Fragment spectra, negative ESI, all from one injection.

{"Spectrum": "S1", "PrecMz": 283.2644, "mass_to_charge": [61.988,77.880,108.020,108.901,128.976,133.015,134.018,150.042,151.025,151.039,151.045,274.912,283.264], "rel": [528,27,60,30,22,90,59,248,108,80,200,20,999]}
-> Composition C18H35O2-; not identified further. Some main peaks are unassigned, so the spectrum may be mixed. Retention 291 s. Energy setting: 35.

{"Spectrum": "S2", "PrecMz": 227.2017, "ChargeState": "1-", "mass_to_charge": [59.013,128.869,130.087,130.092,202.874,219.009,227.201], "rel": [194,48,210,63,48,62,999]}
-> Best ion formula, uncertain: C14H27O2-. Retention 291 s. Energy setting: 35.

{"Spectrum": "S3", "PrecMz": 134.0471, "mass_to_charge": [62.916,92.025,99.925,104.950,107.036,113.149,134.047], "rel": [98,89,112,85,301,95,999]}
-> Composition C5H4N5-; not identified further. This scan alone may not settle the call. Retention 292 s. Energy setting: 35.

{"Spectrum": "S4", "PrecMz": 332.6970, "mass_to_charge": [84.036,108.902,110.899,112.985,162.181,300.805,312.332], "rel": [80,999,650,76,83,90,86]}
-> Reads as inorganic or metal-containing ion. (p = 0.65). Retention 292 s. Energy setting: 35.

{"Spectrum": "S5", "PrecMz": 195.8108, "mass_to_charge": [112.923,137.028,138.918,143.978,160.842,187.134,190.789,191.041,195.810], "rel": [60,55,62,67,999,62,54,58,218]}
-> Reads as inorganic or metal-containing ion. (p = 0.65). Retention 292 s. Energy setting: 35.

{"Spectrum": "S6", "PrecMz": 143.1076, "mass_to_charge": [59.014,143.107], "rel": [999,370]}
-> C8H15O2-; most likely C8H16O2 as [M-H]-. No structure assigned. (p = 0.74). Retention 292 s. Energy setting: 35.
Fragment ions: m/z 59.014 C2H3O2- (loss of C6H12); m/z 143.107 precursor
Candidates for C8H16O2 [M-H]-, with the chance of each: 25% Hexyl acetate, CCCCCCOC(C)=O; 75% not listed

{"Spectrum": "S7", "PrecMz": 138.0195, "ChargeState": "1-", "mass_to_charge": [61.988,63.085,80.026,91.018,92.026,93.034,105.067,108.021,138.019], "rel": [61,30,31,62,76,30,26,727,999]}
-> C6H4NO3-; most likely C6H5NO3 as [M-H]-. No structure assigned. Retention 293 s. Energy setting: 35.

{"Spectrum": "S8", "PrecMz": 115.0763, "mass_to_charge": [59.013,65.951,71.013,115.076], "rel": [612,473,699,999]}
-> C6H11O2-; most likely C6H12O2 as [M-H]-. No structure assigned. (p = 0.89). Retention 293 s. Energy setting: 35.
Fragment ions: m/z 59.013 C2H3O2- (loss of C4H8); m/z 71.013 C3H3O2- (loss of C3H8); m/z 115.076 precursor

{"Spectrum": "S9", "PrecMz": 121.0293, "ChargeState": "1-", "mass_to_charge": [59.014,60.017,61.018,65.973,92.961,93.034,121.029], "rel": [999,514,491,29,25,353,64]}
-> C7H5O2-; most likely C7H6O2 as [M-H]-. No structure assigned. Retention 293 s. Energy setting: 35.

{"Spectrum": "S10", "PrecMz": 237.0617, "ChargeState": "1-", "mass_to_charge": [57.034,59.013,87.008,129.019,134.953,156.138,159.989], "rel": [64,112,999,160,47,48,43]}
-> [M-H]- of C8H14O8; best candidate, uncertain: O=C(O)C(=O)CC(O)C(O)C(O)C(O)CO. (p = 0.51). Retention 293 s. Energy setting: 35.
Fragment ions: m/z 57.034 C3H5O-; m/z 59.013 C2H3O2-; m/z 87.008 C3H3O3-; m/z 129.019 C5H5O4-
Candidates for C8H14O8 [M-H]-, with the chance of each: 51% O=C(O)C(=O)CC(O)C(O)C(O)C(O)CO; 26% 3-Deoxy-manno-oct-2-ulosonic acid, O=C(O)C1(O)CC(O)C(O)C(C(O)CO)O1; 23% not listed

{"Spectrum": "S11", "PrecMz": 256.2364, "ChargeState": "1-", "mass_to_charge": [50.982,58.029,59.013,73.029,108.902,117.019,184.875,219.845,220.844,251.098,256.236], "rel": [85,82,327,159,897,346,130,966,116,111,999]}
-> Composition C16H31O2-; not identified further. The selected precursor is its M+1 isotope peak. The spectrum may be mixed. Retention 293 s. Energy setting: 35.

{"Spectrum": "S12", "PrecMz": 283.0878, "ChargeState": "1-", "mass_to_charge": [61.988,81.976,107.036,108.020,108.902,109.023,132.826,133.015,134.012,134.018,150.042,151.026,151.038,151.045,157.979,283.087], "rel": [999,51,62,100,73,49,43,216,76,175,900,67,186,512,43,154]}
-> Composition C10H12N5O5-; not identified further. The selected precursor is its M+1 isotope peak. (p = 0.97) The spectrum may be mixed. Retention 293 s. Energy setting: 35.

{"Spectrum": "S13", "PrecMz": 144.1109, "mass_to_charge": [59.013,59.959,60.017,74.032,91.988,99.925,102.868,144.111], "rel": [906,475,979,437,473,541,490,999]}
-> Best ion formula, uncertain: C8H15O2-. The selected precursor is its M+1 isotope peak. Retention 294 s. Energy setting: 35.

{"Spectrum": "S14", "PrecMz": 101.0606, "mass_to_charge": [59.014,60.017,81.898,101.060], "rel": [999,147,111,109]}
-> Composition C5H9O2-; not identified further. This scan alone may not settle the call. (p = 0.98). Retention 294 s. Energy setting: 35.
Fragment ions: m/z 59.014 C2H3O2- (loss of C3H6); m/z 101.060 precursor

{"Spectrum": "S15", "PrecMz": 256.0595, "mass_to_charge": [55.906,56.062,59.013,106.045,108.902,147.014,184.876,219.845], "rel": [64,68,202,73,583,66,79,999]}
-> Reads as inorganic or metal-containing ion. (p = 0.80). Retention 294 s. Energy setting: 35.

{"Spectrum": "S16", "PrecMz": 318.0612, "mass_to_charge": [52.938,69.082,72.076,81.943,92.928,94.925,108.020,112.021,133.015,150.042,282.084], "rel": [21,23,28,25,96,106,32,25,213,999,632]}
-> Likely Guanosine, Nc1nc2c(ncn2C2OC(CO)C(O)C2O)c(=O)[nH]1 (C10H13N5O5, [M+Cl]-). Likely class: Purine nucleosides. (p = 0.87). Retention 295 s. Energy setting: 35.
Fragment ions: m/z 150.042 C5H4N5O- (*n1cnc2c(=O)[nH]c(N)nc21); m/z 282.084 C10H12N5O5- (loss of HCl)
Candidates for C10H13N5O5 [M+Cl]-, with the chance of each: 87% Guanosine, Nc1nc2c(ncn2C2OC(CO)C(O)C2O)c(=O)[nH]1; 13% not listed

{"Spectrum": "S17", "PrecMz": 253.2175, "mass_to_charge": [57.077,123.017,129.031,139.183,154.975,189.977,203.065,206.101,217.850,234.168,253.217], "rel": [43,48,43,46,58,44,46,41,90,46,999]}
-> Best ion formula, uncertain: C16H29O2-. Retention 295 s. Energy setting: 35.

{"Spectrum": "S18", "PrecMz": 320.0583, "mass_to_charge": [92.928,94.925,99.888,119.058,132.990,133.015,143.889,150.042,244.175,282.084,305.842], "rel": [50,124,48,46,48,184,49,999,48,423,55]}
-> Likely Guanosine, Nc1nc2c(ncn2C2OC(CO)C(O)C2O)c(=O)[nH]1 (C10H13N5O5, [M+Cl]-). The selected precursor is its M+2 isotope peak. (p = 0.79). Retention 295 s. Energy setting: 35.

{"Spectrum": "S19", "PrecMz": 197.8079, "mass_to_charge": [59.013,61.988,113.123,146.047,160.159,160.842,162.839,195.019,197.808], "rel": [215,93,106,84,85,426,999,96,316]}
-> Reads as inorganic or metal-containing ion. (p = 0.80). Retention 295 s. Energy setting: 35.

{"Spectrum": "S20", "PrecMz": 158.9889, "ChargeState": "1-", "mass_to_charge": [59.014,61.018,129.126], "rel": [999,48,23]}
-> Formula candidates: C3H8ClO3S-, score 0.10. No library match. Retention 295 s. Energy setting: 35.

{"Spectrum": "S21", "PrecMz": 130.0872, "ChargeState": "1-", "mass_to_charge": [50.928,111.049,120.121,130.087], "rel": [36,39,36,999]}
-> Composition C6H12NO2-; not identified further. This scan alone may not settle the call. Retention 296 s. Energy setting: 35.

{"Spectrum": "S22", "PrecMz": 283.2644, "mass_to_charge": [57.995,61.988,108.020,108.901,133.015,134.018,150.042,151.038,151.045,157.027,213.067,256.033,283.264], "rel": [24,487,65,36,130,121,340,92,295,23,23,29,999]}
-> Best ion formula, uncertain: C18H35O2-. Some main peaks are unassigned, so the spectrum may be mixed. Retention 296 s. Energy setting: 35.

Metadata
Species: Vibrio cholerae
MS platform: Thermo Fusion Orbitrap
Study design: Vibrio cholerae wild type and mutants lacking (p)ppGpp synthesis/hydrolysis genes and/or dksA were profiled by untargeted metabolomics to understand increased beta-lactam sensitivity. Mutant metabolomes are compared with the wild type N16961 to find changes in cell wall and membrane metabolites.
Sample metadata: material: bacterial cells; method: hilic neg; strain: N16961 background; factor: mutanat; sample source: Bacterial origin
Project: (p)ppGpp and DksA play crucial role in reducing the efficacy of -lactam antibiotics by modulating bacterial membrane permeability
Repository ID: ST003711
